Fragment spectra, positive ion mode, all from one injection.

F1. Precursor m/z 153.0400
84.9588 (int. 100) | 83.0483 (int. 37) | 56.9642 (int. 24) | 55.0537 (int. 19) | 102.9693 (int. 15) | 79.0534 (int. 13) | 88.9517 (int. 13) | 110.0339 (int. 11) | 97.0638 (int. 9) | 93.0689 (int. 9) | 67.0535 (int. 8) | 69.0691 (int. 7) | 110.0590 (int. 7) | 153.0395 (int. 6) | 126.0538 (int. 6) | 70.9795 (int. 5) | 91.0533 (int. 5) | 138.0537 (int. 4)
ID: Ion formula probably C5H5N4O2+. The call may need more than this one scan. Much of the strong signal is not assigned to this ion. tR 5.1 min.

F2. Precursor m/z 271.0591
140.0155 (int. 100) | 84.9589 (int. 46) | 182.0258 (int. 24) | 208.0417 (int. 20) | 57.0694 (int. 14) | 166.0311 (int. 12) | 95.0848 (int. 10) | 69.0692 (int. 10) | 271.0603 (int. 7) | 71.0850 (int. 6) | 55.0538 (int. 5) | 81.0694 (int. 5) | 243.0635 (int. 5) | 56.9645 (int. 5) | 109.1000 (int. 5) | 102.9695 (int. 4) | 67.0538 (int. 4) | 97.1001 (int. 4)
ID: By mass alone: 81.0694 C6H9+, 71.0850 C5H11+, 69.0692 C5H9+, 57.0694 C4H9+, 55.0538 C4H7+. No formula scored well. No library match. tR 5.3 min.

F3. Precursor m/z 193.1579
56.9643 (int. 100) | 81.0692 (int. 92) = C6H9+ | 84.9590 (int. 88) | 67.0536 (int. 62) = C5H7+ | 79.0536 (int. 62) = C6H7+ | 109.0640 (int. 57) = C7H9O+ (loss of C6H12) | 91.0535 (int. 52) = C7H7+ | 55.0538 (int. 47) = C4H7+ | 95.0847 (int. 37) = C7H11+ (loss of C6H10O) | 105.0690 (int. 34) = C8H9+ (loss of C5H12O) | 100.9902 (int. 33) | 193.1581 (int. 30) = precursor | 95.0483 (int. 28) = C6H7O+ (loss of C7H14) | 57.0694 (int. 28) = C4H9+ | 93.0692 (int. 26) = C7H9+ | 119.0847 (int. 25) = C9H11+ (loss of C4H10O) | 69.0694 (int. 19) = C5H9+ | 133.1000 (int. 18) = C10H13+ (loss of C3H8O)
ID: Composition C13H21O+; not identified further. (p = 1.00). tR 5.3 min.

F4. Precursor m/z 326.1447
194.1026 (int. 100) = C8H12N5O+ | 154.1928 (int. 7) | 265.2913 (int. 6)
ID: Ion formula probably C13H20N5O5+. (p = 0.76). tR 5.3 min.
Chance of each structure for C13H19N5O5 [M+H]+: OCCCNc1ncnc2c1ncn2C1OC(CO)C(O)C1O 0.24; other 0.76

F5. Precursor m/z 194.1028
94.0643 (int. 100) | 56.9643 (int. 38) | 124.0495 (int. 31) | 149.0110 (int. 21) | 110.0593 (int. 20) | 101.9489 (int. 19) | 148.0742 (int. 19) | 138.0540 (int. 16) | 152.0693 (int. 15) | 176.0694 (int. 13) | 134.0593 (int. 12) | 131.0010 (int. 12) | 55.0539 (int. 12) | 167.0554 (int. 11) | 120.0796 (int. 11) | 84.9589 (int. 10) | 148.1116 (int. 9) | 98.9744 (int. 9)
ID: By mass alone: 152.0693 C8H10NO2+, 148.1116 C10H14N+, 138.0540 C7H8NO2+, 124.0495 C5H6N3O+, 120.0796 C8H10N+, 55.0539 C4H7+. No formula scored well. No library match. tR 5.3 min.

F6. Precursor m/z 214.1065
198.1113 (int. 100) | 126.0904 (int. 76) = C7H12NO+ (loss of C3H4O3) | 84.9590 (int. 49) | 70.0645 (int. 36) = C4H8N+ | 84.0799 (int. 25) = C5H10N+ | 71.0485 (int. 25) = C4H7O+ | 56.9644 (int. 22) | 81.0329 (int. 14) = C5H5O+ | 170.0956 (int. 12) | 110.0592 (int. 11) = C6H8NO+ | 79.0536 (int. 9) = C6H7+ | 154.0855 (int. 8) = C8H12NO2+ (loss of C2H4O2) | 82.0645 (int. 8) = C5H8N+ | 83.0486 (int. 7) = C5H7O+ | 124.0743 (int. 7) = C7H10NO+ (loss of C3H6O3) | 55.0537 (int. 7) = C4H7+ | 102.9689 (int. 7) | 105.1182 (int. 6)
ID: Composition C10H16NO4+; not identified further. (p = 0.99). tR 5.4 min.

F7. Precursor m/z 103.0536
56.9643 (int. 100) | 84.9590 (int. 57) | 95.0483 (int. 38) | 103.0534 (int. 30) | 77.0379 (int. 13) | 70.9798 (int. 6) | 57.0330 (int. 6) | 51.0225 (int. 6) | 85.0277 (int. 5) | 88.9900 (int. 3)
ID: Composition C8H7+; not identified further. Possibly formed in the source. Much of the strong signal is not assigned to this ion. tR 5.5 min.

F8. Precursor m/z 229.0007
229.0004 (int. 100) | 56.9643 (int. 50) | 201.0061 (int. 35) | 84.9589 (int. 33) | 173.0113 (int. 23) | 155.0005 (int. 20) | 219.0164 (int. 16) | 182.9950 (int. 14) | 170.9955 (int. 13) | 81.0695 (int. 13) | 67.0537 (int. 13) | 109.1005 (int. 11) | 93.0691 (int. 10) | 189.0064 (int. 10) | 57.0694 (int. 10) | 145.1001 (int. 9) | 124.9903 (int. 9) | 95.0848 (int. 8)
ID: Precursor loses CO to 201.0061, CH2O2 to 182.9950, C2H2O3 to 155.0005. No formula scored well. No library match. tR 5.5 min.

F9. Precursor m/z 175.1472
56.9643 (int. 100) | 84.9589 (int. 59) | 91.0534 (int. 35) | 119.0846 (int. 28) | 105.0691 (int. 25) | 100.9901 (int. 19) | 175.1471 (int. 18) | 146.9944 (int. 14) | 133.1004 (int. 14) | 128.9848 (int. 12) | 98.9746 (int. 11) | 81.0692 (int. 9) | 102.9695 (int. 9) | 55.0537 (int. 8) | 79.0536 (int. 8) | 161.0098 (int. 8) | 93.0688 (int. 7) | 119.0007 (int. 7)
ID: Composition C13H19+; not identified further. Much of the strong signal is not assigned to this ion. tR 5.6 min.

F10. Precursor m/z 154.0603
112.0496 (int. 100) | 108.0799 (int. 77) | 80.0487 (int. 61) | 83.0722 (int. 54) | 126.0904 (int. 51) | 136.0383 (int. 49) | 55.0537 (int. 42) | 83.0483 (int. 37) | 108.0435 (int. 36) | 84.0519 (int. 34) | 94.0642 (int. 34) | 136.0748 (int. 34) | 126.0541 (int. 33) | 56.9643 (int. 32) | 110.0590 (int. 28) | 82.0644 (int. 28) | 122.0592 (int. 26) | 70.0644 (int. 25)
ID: C6H8N3O2+; most likely C6H7N3O2 as [M+H]+. No structure assigned. tR 5.6 min.

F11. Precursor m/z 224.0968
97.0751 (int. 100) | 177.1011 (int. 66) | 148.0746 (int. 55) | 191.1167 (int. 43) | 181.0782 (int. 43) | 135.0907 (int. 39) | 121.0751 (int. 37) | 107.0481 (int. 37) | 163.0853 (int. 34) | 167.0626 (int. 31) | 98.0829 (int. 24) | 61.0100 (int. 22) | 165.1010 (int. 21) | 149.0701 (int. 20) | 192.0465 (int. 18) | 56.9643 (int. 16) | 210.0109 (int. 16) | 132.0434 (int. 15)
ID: By mass alone: 165.1010 C9H13N2O+, 135.0907 C8H11N2+, 121.0751 C7H9N2+, 97.0751 C5H9N2+. No formula scored well. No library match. tR 5.7 min.

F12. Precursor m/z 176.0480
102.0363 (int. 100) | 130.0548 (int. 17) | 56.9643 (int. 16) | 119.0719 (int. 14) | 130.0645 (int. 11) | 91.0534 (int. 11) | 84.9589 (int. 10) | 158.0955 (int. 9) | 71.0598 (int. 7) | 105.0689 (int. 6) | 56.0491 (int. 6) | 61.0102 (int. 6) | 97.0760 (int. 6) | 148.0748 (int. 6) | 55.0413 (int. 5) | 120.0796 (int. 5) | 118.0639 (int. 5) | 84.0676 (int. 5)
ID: By mass alone: 71.0598 C3H7N2+, 56.0491 C3H6N+. No formula scored well. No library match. tR 5.7 min.

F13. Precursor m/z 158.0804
158.0800 (int. 100) = precursor | 98.0592 (int. 65) = C5H8NO+ (loss of C2H4O2) | 112.1112 (int. 42) | 112.0748 (int. 38) = C6H10NO+ (loss of CH2O2) | 70.0645 (int. 34) = C4H8N+ (loss of C3H4O3) | 56.0490 (int. 26) = C3H6N+ | 84.0436 (int. 25) = C4H6NO+ (loss of C3H6O2) | 56.9643 (int. 18) | 84.9589 (int. 18) | 84.0800 (int. 17) = C5H10N+ (loss of C2H2O3) | 143.0717 (int. 17) | 95.0847 (int. 15) | 68.0488 (int. 14) = C4H6N+ (loss of C3H6O3) | 100.0747 (int. 12) = C5H10NO+ (loss of C2H2O2) | 86.0592 (int. 12) = C4H8NO+ (loss of C3H4O2) | 130.0642 (int. 11) | 55.0538 (int. 11) = C4H7+ | 58.0646 (int. 10) = C3H8N+
ID: C7H12NO3+; most likely C7H11NO3 as [M+H]+. No structure assigned. (p = 0.72). tR 5.8 min.

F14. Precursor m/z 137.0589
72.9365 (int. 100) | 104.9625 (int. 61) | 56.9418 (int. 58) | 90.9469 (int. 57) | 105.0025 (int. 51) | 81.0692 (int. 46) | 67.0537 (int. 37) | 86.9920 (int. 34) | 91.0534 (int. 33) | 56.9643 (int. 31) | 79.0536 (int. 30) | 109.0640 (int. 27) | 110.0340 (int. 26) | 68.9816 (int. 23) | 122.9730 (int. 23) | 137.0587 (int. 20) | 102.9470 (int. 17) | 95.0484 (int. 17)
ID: Ion formula probably C8H9O2+. Another ion of the same compound would help confirm this. Much of the strong signal is not assigned to this ion. tR 5.8 min.

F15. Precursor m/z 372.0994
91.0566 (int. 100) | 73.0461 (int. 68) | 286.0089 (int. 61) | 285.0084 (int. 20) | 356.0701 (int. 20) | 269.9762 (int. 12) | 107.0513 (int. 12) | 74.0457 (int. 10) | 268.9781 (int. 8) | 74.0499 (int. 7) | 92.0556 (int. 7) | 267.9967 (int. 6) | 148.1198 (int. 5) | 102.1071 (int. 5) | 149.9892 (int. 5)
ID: Likely siloxane background ion. A better scan would help confirm this. (p = 0.93). tR 5.8 min.

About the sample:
Species: Homo sapiens
Mass spectrometer: Orbitrap Fusion Lumos
Sample metadata: extract: cold ethanol protein precipitation; method: C18 HSS T3, positive mode; material: plasma (NIST RM 8231 suite); group: suite 1 material A
Title: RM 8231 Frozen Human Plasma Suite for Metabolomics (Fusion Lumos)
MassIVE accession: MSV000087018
